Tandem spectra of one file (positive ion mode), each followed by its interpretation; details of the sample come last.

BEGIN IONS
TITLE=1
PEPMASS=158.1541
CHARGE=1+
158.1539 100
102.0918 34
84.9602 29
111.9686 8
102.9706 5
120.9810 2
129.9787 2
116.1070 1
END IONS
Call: The ion is C9H20NO+. This scan alone may not settle the call. Observed at 0.8 min.

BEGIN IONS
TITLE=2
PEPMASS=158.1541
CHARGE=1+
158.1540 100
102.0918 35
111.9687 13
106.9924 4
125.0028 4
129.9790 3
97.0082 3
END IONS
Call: C9H20NO+; most likely C9H19NO as [M+H]+. No structure assigned. Observed at 1.7 min.
Ranked candidates for C9H19NO [M+H]+: 0.10 N-(2-methylpropyl)pentanamide, CCCCC(=O)NCC(C)C; 0.90 something else
Annotated peaks: 102.0918 C5H12NO+; 158.1540 C9H20NO+ (precursor)

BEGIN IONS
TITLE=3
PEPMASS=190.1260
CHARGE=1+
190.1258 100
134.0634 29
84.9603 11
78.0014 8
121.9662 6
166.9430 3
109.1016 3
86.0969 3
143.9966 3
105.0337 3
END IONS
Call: Tentative composition C9H20NOS+. Observed at 0.5 min.
Annotated peaks: 78.0014 CH4NOS+; 86.0969 C5H12N+; 109.1016 C8H13+; 134.0634 C5H12NOS+; 190.1258 C9H20NOS+ (precursor)

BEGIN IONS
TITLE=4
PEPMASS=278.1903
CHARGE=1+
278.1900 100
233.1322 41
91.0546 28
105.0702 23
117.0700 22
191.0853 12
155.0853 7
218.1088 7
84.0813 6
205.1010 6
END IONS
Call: The ion is C20H24N+. Likely class: Dibenzocycloheptenes. Observed at 4.9 min.
Annotated peaks: 84.0813 C5H10N+; 91.0546 C7H7+; 105.0702 C8H9+; 117.0700 C9H9+; 155.0853 C12H11+; 191.0853 C15H11+; 205.1010 C16H13+; 218.1088 C17H14+•; 278.1900 C20H24N+ (precursor)

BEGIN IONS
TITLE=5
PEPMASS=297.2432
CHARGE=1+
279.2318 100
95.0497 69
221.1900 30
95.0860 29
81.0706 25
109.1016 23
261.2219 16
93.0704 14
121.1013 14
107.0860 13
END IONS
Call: The ion is C18H33O3+. Observed at 5.8 min.
Annotated peaks: 81.0706 C6H9+; 93.0704 C7H9+; 95.0497 C6H7O+; 95.0860 C7H11+; 107.0860 C8H11+; 109.1016 C8H13+; 121.1013 C9H13+; 221.1900 C15H25O+; 261.2219 C18H29O+

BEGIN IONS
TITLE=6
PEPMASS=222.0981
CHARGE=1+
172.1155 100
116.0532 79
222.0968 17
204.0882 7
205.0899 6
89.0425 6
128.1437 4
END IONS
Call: [M+H]+ of C9H19NOS2; best candidate, uncertain: hydroxy N,N-dibutylcarbamodithioate, CCCCN(CCCC)C(=S)SO. Observed at 0.7 min.
Ranked candidates for C9H19NOS2 [M+H]+: 0.54 hydroxy N,N-dibutylcarbamodithioate, CCCCN(CCCC)C(=S)SO; 0.46 something else
Annotated peaks: 89.0425 C4H9S+; 116.0532 C5H10NS+; 128.1437 C8H18N+; 172.1155 C9H18NS+; 204.0882 C9H18NS2+; 222.0968 C9H20NOS2+ (precursor)

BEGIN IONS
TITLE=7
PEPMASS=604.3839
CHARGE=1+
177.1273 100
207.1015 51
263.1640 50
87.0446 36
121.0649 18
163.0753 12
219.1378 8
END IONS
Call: Likely Cc1cc(CCC(=O)OCCOCCOCCOC(=O)CCc2cc(C)c(O)c(C(C)(C)C)c2)cc(C(C)(C)C)c1O (C34H50O8, [M+NH4]+). Observed at 6.0 min.
Ranked candidates for C34H50O8 [M+NH4]+: 0.85 Cc1cc(CCC(=O)OCCOCCOCCOC(=O)CCc2cc(C)c(O)c(C(C)(C)C)c2)cc(C(C)(C)C)c1O; 0.15 something else
Annotated peaks: 87.0446 C4H7O2+; 121.0649 C8H9O+; 163.0753 C10H11O2+; 177.1273 C12H17O+ (piece *Cc1cc(C)c(O)c(C(C)(C)C)c1); 207.1015 C12H15O3+; 219.1378 C14H19O2+ (piece *C(=O)CCc1cc(C)c(O)c(C(C)(C)C)c1)

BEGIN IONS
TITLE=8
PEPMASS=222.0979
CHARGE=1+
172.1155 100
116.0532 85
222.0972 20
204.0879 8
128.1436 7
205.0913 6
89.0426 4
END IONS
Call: [M+H]+ of C9H19NOS2; best candidate, uncertain: hydroxy N,N-dibutylcarbamodithioate, CCCCN(CCCC)C(=S)SO. Observed at 1.2 min.
Ranked candidates for C9H19NOS2 [M+H]+: 0.53 hydroxy N,N-dibutylcarbamodithioate, CCCCN(CCCC)C(=S)SO; 0.47 something else
Annotated peaks: 89.0426 C4H9S+; 116.0532 C5H10NS+; 128.1436 C8H18N+; 172.1155 C9H18NS+; 204.0879 C9H18NS2+; 222.0972 C9H20NOS2+ (precursor)

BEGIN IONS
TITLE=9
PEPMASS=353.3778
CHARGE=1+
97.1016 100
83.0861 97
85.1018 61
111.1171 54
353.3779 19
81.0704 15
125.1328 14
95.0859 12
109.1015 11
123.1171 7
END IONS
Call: C24H49O+; most likely C24H48O as [M+H]+. No structure assigned. Likely class: Fatty Acyls. Observed at 0.1 min.
Annotated peaks: 81.0704 C6H9+; 83.0861 C6H11+; 85.1018 C6H13+; 95.0859 C7H11+; 97.1016 C7H13+; 109.1015 C8H13+; 111.1171 C8H15+; 123.1171 C9H15+; 125.1328 C9H17+; 353.3779 C24H49O+ (precursor)

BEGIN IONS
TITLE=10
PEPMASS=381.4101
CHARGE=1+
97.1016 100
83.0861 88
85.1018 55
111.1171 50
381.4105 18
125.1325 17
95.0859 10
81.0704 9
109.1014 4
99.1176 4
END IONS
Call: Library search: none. Candidate ion formulas, none certain: C26H53O+ 0.63. If right, neutral C26H52O, [M+H]+. Under C26H53O+: main product ions: 125.1325 C9H17+, 111.1171 C8H15+, 109.1014 C8H13+, 99.1176 C7H15+, 97.1016 C7H13+, 95.0859 C7H11+, 85.1018 C6H13+, 83.0861 C6H11+, 81.0704 C6H9+. Observed at 0.2 min.

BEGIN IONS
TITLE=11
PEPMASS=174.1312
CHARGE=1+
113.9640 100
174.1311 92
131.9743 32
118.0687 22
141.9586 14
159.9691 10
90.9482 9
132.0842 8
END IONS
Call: Tentative composition C9H20NS+. This spectrum alone may not be enough to confirm it. Some main peaks are unassigned, so the spectrum may be mixed. Observed at 0.8 min.

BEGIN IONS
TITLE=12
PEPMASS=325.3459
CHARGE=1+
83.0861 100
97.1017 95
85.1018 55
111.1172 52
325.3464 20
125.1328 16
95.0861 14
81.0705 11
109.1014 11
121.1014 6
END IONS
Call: Tentatively the lipid FOH 22:1 (C22H44O, [M+H]+). Observed at 0.1 min.
Annotated peaks: 81.0705 C6H9+; 83.0861 C6H11+; 85.1018 C6H13+; 95.0861 C7H11+; 97.1017 C7H13+; 109.1014 C8H13+; 111.1172 C8H15+; 125.1328 C9H17+; 325.3464 C22H45O+ (precursor)

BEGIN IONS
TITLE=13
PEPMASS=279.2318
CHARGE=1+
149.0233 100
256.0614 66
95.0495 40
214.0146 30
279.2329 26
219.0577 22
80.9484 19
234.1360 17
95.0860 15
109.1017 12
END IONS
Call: Tentative composition C18H31O2+. Some main peaks are unassigned, so the spectrum may be mixed. Observed at 5.8 min.

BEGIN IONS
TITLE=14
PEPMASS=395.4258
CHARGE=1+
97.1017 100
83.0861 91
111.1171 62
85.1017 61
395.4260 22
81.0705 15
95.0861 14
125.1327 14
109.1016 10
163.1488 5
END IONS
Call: Tentative composition C27H55O+. Observed at 0.1 min.
Ranked candidates for C27H54O [M+H]+: 0.06 heptacos-19-en-10-ol, CCCCCCCC=CCCCCCCCCC(O)CCCCCCCCC; 0.04 heptacos-18-en-6-ol, CCCCCCCCC=CCCCCCCCCCCCC(O)CCCCC; 0.04 heptacos-18-en-10-ol, CCCCCCCCC=CCCCCCCCC(O)CCCCCCCCC; 0.86 something else
Annotated peaks: 81.0705 C6H9+; 83.0861 C6H11+; 85.1017 C6H13+; 95.0861 C7H11+; 97.1017 C7H13+; 109.1016 C8H13+; 111.1171 C8H15+; 125.1327 C9H17+; 395.4260 C27H55O+ (precursor)

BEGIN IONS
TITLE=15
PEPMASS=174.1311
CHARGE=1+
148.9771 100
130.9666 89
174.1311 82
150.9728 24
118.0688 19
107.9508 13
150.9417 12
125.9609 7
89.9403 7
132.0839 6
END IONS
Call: Tentative composition C9H20NS+. Some main peaks are unassigned, so the spectrum may be mixed. Observed at 0.3 min.

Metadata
Mass spectrometer: Q Exactive
This injection: run type: blank
Title: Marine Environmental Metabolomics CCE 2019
